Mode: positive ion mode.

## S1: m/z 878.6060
[111.061] 5
[133.083] 11
[177.109] 9
[227.201] 72 "C14H27O2+"
[227.218] 14
[359.289] 5
[769.419] 6
[861.597] 7
[862.594] 6
[878.611] 100 "precursor"
Annotation: [M+NH4]+ of C42H84O17; probably CCCCCCCCCCCC(=O)OCCOCCOCCOCCOCCOCCOCCOCCOCCOCCOCCOCCOCCOCCOCCO or a near isomer. Class: Fatty Acyls. A better scan would help confirm this. tR 10.1 min.
Possible structures for C42H84O17 [M+NH4]+ (probability): CCCCCCCCCCCC(=O)OCCOCCOCCOCCOCCOCCOCCOCCOCCOCCOCCOCCOCCOCCOCCO: 71%; something else: 29%

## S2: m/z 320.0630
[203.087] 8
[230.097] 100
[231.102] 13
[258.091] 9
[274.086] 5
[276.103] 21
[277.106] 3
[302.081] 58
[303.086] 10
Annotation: Likely metal adduct ion. tR 6.7 min.

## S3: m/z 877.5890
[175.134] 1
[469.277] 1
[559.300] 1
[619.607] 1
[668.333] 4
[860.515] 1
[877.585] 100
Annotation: Best ion formula, uncertain: C44H86NaO15+. Another ion of the same compound would help confirm this. tR 11.9 min.

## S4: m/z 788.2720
[149.024] 30 "C8H5O3+"
[193.050] 14 "C10H9O4+"
[237.077] 26 "C12H13O5+"
[281.103] 92 "C14H17O6+"
[282.106] 9
[429.118] 19 "C22H21O9+"
[473.144] 100 "C24H25O10+"
[474.149] 19
[517.174] 23
[665.184] 10
Annotation: C38H46NO17+; most likely C38H42O17 as [M+NH4]+. No structure assigned. tR 7.2 min.

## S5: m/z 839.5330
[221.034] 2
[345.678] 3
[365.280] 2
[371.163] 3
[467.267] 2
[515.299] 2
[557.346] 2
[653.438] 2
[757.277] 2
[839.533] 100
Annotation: Best ion formula, uncertain: C40H80NaO16+. Another ion of the same compound would help confirm this. tR 10.1 min.

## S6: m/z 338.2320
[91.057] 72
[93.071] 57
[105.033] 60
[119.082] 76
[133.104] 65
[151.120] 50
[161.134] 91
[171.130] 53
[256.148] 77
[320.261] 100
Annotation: Best ion formula, uncertain: C19H32NO4+. tR 8.3 min.

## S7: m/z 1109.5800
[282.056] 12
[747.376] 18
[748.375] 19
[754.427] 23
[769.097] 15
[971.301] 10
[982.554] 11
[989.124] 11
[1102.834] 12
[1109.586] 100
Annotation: Best ion formula, uncertain: C59H85N2O18+. A better scan would help confirm this. tR 10.8 min.

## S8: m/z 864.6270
[89.062] 4
[133.087] 9 "C6H13O3+"
[175.105] 4
[177.114] 9
[221.136] 4 "C10H21O5+"
[257.246] 5 "C16H33O2+"
[301.274] 5 "C18H37O3+"
[847.601] 18 "C42H87O16+ (NH3 lost)"
[848.601] 10 "C41H86NO16+ (CH4 lost)"
[864.626] 100 "precursor"
Annotation: Best ion formula, uncertain: C42H90NO16+. tR 10.6 min.

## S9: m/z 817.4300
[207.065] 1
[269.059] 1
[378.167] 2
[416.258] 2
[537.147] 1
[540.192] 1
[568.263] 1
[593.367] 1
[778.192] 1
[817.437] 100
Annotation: [M+Na]+ of C42H66O14; a weak lead is CC1(C)CC(=O)C2(C)CCC3(C)C(=CCC4C5(C)CCC(OC6OC(C(=O)O)C(O)C(O)C6OC6OC(CO)C(O)C(O)C6O)C(C)(CO)C5CCC43C)C2C1 or something close to it. Another ion of the same compound would help confirm this. tR 7.8 min.

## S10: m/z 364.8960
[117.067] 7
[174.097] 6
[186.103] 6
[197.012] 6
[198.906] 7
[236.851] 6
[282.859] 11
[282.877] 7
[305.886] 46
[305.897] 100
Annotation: Likely inorganic or metal-containing ion. tR 16.6 min.

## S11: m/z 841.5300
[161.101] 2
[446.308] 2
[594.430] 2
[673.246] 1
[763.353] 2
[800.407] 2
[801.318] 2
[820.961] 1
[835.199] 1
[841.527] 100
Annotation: Best ion formula, uncertain: C40H82KO15+. Another ion of the same compound would help confirm this. tR 10.6 min.

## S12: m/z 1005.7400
[59.053] 14
[115.077] 30 "C6H11O2+"
[117.092] 90 "C6H13O2+"
[117.098] 24
[175.131] 94
[231.154] 11
[231.162] 14
[233.175] 100 "C12H25O4+"
[291.219] 40 "C15H31O5+"
[524.394] 13
Annotation: [M+H]+ of C51H104O18; a weak lead is CC(O)COC(C)COC(C)COC(C)COC(C)COC(C)COC(C)COC(C)COC(C)COC(C)COC(C)COC(C)COC(C)COC(C)COC(C)COC(C)COC(C)CO or something close to it. Class: Organooxygen compounds. tR 11.5 min.
Possible structures for C51H104O18 [M+H]+ (probability): CC(O)COC(C)COC(C)COC(C)COC(C)COC(C)COC(C)COC(C)COC(C)COC(C)COC(C)COC(C)COC(C)COC(C)COC(C)COC(C)COC(C)CO: 42%; something else: 58%

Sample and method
Source given for the study: cover crops
Preparation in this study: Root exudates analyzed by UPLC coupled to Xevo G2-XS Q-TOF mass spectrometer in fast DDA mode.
Material: root exudate
Dataset: CoverCrop RootExudates LCMS/MS DDA
